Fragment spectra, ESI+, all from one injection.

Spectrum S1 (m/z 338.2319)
[81.070, 291][C6H9+] [95.085, 306][C7H11+] [105.070, 364][C8H9+] [112.075, 990][C6H10NO+] [212.971, 233] [225.159, 185]
[226.951, 380] [240.966, 999] [307.180, 269] [338.232, 385][precursor]
Interpretation: Tentative composition C19H32NO4+. Retention time: 4.2 min.

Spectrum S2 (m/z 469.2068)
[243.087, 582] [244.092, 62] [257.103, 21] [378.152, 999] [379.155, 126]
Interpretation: Candidate ion formulas, none certain: C24H29N4O6+ 0.41. Retention time: 4.2 min.

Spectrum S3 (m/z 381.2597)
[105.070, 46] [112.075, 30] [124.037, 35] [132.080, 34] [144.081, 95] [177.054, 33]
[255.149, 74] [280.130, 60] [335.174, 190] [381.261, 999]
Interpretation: Low-mass fragments fit 144.081 C10H10N+, 132.080 C9H10N+, 112.075 C6H10NO+, 105.070 C8H9+. Retention time: 4.2 min.

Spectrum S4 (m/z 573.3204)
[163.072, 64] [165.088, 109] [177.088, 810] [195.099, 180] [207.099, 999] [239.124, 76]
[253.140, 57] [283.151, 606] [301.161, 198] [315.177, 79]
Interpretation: Not annotated. Retention time: 4.2 min.

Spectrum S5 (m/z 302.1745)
[121.065, 999][C8H9O+] [122.068, 47] [164.107, 39] [189.138, 64] [241.170, 25] [284.211, 116]
[302.174, 296][precursor]
Interpretation: Tentative composition C18H24NO3+. Retention time: 4.2 min.

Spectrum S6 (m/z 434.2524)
[81.070, 76][C6H9+] [102.091, 67][C5H12NO+] [123.117, 240][C9H15+] [163.075, 309][C10H11O2+] [214.122, 49][C14H16NO+] [220.133, 999][C13H18NO2+]
[221.136, 93] [226.122, 64][C15H16NO+] [416.214, 47] [434.255, 302][precursor]
Interpretation: Tentative composition C24H36NO6+. Retention time: 4.2 min.

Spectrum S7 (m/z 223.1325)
[55.054, 243][C4H7+] [83.085, 183][C6H11+] [112.076, 203] [125.023, 290][C6H5O3+ loss of C7H14] [141.054, 283][C7H9O3+ loss of C6H10] [153.054, 278][C8H9O3+ loss of C5H10]
[163.123, 127] [164.107, 126] [205.133, 904] [223.132, 999][precursor]
Interpretation: Ion formula C13H19O3+; adduct and structure open. This scan alone may not settle the call. Retention time: 4.3 min.

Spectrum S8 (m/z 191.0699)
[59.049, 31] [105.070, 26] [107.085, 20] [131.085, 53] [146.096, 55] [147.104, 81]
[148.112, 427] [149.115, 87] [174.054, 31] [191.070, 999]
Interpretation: Ion formula C11H11O3+; adduct and structure open. This scan alone may not settle the call. Retention time: 4.3 min.

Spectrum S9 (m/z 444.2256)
[121.065, 87][C8H9O+] [125.059, 46][C7H9O2+] [181.086, 38][C10H13O3+] [220.133, 91][C13H18NO2+] [225.099, 173][C12H14N2NaO+] [242.117, 112][C15H16NO2+]
[333.219, 155][C22H30NaO+] [334.223, 62] [412.201, 48] [444.225, 999][precursor]
Interpretation: Tentative composition C25H31N3NaO3+. This scan alone may not settle the call. Retention time: 4.3 min.

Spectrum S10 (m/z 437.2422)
[105.070, 172][C8H9+] [110.060, 94][C6H8NO+] [124.075, 60][C7H10NO+] [214.122, 287][C14H16NO+] [236.128, 214][C13H18NO3+] [280.169, 119][C19H22NO+]
[290.153, 247][C20H20NO+] [308.164, 999][C20H22NO2+] [309.167, 141] [326.174, 121][C20H24NO3+]
Interpretation: Tentative composition C26H33N2O4+. Retention time: 4.3 min.

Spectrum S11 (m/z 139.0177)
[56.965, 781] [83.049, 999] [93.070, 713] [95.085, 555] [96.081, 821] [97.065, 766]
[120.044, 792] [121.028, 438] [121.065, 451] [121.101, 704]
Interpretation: Reads as calcium adduct ion (CaC4H7N2O+). This scan alone may not settle the call. Retention time: 4.3 min.

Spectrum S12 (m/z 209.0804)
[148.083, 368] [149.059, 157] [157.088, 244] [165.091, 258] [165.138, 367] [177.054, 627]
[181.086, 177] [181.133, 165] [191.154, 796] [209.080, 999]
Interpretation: Ion formula C11H13O4+; adduct and structure open. Retention time: 4.3 min.

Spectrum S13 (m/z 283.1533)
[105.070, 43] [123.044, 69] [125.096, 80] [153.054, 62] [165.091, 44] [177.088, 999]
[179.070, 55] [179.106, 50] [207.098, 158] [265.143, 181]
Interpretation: Tentative composition C15H23O5+. This scan alone may not settle the call. Some main peaks are unassigned, so the spectrum may be mixed. Retention time: 4.3 min.

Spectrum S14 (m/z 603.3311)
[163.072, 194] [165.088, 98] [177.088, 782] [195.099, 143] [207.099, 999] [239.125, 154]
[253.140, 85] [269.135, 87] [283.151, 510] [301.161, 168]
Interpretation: No confident match or formula. Retention time: 4.3 min.

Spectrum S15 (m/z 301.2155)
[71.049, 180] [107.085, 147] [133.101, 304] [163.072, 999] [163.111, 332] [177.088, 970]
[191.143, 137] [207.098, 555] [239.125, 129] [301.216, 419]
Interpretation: Ion formula C20H29O2+; adduct and structure open. Some main peaks are unassigned, so the spectrum may be mixed. Retention time: 4.3 min.

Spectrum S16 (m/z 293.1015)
[81.070, 61][C6H9+] [95.085, 66][C7H11+] [107.085, 55][C8H11+] [201.091, 71][C13H13O2+ loss of C2H4O4] [229.086, 248][C14H13O3+ loss of CH2O2 + H2O] [239.070, 60][C15H11O3+ loss of 3 H2O]
[257.080, 999][C15H13O4+ loss of 2 H2O] [258.084, 83] [275.091, 309][C15H15O5+ loss of H2O] [275.200, 173]
Interpretation: [M+H]+ of C15H16O6, probably Altenuene, COc1cc(O)c2c(c1)C1=CC(O)C(O)CC1(C)OC2=O. Retention time: 4.4 min.
Ranked candidates for C15H16O6 [M+H]+: Altenuene, COc1cc(O)c2c(c1)C1=CC(O)C(O)CC1(C)OC2=O: 0.89; other: 0.11

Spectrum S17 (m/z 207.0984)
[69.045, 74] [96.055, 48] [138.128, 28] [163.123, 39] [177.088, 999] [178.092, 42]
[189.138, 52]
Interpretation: Precursor loses CH2O to 177.088. Low-mass fragments fit 69.045 C3H5N2+. Candidate ion formulas, none certain: C8H11N6O+ 0.38. Retention time: 4.4 min.

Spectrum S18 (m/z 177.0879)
[55.029, 20][C2H3N2+] [69.045, 196][C3H5N2+] [82.040, 23][C3H4N3+ loss of C4H5N3] [96.055, 133][C4H6N3+ loss of C3H3N3] [105.070, 48] [122.096, 32]
[123.066, 43][C5H7N4+ loss of C2H2N2] [148.061, 33][C6H6N5+ loss of CH3N] [150.077, 21][C6H8N5+ loss of HCN] [177.088, 999][precursor]
Interpretation: C7H9N6+; most likely C7H8N6 as [M+H]+. No structure assigned. Retention time: 4.4 min.

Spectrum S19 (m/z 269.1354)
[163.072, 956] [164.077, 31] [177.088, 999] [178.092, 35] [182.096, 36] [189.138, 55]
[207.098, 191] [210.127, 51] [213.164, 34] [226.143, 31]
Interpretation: Candidate ion formulas, none certain: C12H22NaO5+ 0.12. Retention time: 4.4 min.

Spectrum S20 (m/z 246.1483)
[105.070, 160][C8H9+] [186.127, 65][C13H16N+ loss of C2H4O2] [188.107, 58][C12H14NO+ loss of C3H6O] [199.099, 246][C13H13NO+•] [200.103, 21] [205.133, 48]
[214.122, 999][C14H16NO+ loss of CH4O] [215.126, 75] [228.101, 21] [246.148, 93][precursor]
Interpretation: Tentative composition C15H20NO2+. This scan alone may not settle the call. Retention time: 4.4 min.

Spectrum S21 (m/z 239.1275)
[141.054, 118][C7H9O3+ loss of C6H10O] [153.054, 989][C8H9O3+ loss of C5H10O] [153.090, 109][C9H13O2+ loss of C4H6O2] [163.072, 123] [177.088, 77] [181.086, 68][C10H13O3+ loss of C3H6O]
[197.081, 64][C10H13O4+ loss of C3H6] [198.112, 999] [199.116, 74] [239.126, 66][precursor]
Interpretation: Tentative composition C13H19O4+. Retention time: 4.4 min.

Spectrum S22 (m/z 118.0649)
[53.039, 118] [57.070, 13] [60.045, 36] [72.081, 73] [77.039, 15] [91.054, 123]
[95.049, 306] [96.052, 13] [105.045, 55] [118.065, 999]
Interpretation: Ion formula C8H8N+; adduct and structure open. This scan alone may not settle the call. Retention time: 4.4 min.

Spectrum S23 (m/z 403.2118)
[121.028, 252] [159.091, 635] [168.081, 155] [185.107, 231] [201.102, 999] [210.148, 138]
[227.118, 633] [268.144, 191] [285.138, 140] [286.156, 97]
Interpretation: Low-mass fragments fit 159.091 C10H11N2+. Candidate ion formulas, none certain: C24H27N4O2+ 0.34. Retention time: 4.4 min.

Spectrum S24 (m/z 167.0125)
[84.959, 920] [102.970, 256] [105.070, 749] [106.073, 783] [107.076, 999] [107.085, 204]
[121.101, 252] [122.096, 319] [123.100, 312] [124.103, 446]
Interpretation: Reads as inorganic or metal-containing ion. This scan alone may not settle the call. Retention time: 4.5 min.

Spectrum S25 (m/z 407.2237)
[163.072, 350][C6H7N6+] [177.088, 948][C7H9N6+] [178.092, 40] [207.098, 999][C8H11N6O+] [208.102, 52] [239.125, 139]
[253.140, 136] [269.135, 176] [283.151, 341] [301.161, 84][C11H21N6O4+]
Interpretation: C15H31N6O7+; most likely C15H30N6O7 as [M+H]+. No structure assigned. Retention time: 4.5 min.
Ranked candidates for C15H30N6O7 [M+H]+: COCOCN(COC)c1nc(N(CO)COC)nc(N(COC)COC)n1: 0.49; other: 0.51

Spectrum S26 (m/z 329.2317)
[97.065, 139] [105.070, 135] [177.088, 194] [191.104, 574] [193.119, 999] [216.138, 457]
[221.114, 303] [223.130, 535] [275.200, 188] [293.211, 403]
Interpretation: Tentative composition C18H33O5+. This ion alone may not settle the call. Some main peaks are unassigned, so the spectrum may be mixed. Retention time: 4.5 min.

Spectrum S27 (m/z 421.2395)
[177.088, 999][C7H9N6+] [178.092, 47] [207.098, 889][C8H11N6O+] [208.102, 54] [253.140, 62] [283.151, 491]
[284.153, 45] [301.161, 41][C11H21N6O4+] [329.192, 62][C13H25N6O4+ loss of C3H8O3] [359.203, 23]
Interpretation: [M+H]+ of C16H32N6O7, probably COCOCN(COC)c1nc(N(COC)COC)nc(N(COC)COC)n1. Retention time: 4.5 min.
Ranked candidates for C16H32N6O7 [M+H]+: COCOCN(COC)c1nc(N(COC)COC)nc(N(COC)COC)n1: 0.76; other: 0.24

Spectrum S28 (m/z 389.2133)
[177.088, 999][C7H9N6+] [178.092, 40] [207.098, 595][C8H11N6O+] [208.102, 28] [253.140, 46][C10H17N6O2+] [283.151, 128][C11H19N6O3+]
Interpretation: C15H29N6O6+; most likely C15H28N6O6 as [M+H]+. No structure assigned. Retention time: 4.5 min.
Ranked candidates for C15H28N6O6 [M+H]+: COCN(COC)c1nc(N(COC)COC)nc(N2COC(C)OC2)n1: 0.10; COCN(COC)c1nc(N(COC)COC)nc(N(COC)C(C)=O)n1 (in silico): 0.03; other: 0.87

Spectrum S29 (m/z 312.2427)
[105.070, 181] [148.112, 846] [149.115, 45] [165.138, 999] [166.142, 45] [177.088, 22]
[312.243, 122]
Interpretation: Candidate ion formulas, none certain: C20H30N3+ 0.80. If C20H30N3+: main product ions: 165.138 C10H17N2+, 148.112 C10H14N+, 105.070 C8H9+. Retention time: 4.5 min.

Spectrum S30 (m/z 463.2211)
[105.070, 22][C8H9+] [107.049, 19][C7H7O+] [123.055, 247][C6H7N2O+] [135.080, 132][C9H11O+] [136.063, 48][C7H8N2O+•] [161.096, 34][C11H13O+]
[179.081, 39][C9H11N2O2+] [191.106, 237][C12H15O2+] [237.112, 36][C13H17O4+] [463.221, 999][precursor]
Interpretation: C27H31N2O5+; most likely C27H31N2O5 as [M]+. No structure assigned. Retention time: 4.5 min.
Ranked candidates for C27H31N2O5 [M]+: CC(C)(c1ccc(OCC(O)C[n+]2cccc(C(N)=O)c2)cc1)c1ccc(OCC2CO2)cc1 (in silico): 0.13; other: 0.87

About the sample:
Source: Alternaria
Acquired on: Q Exactive
Study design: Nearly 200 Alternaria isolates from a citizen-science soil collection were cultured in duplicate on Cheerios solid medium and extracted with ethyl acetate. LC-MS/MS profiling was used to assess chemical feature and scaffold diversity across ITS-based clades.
Time: 3 weeks
Material: fungal culture extract
Method: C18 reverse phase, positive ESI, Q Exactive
Extract: ethyl acetate
Data set: Chemical and Genetic Fungal Diversity
Accession: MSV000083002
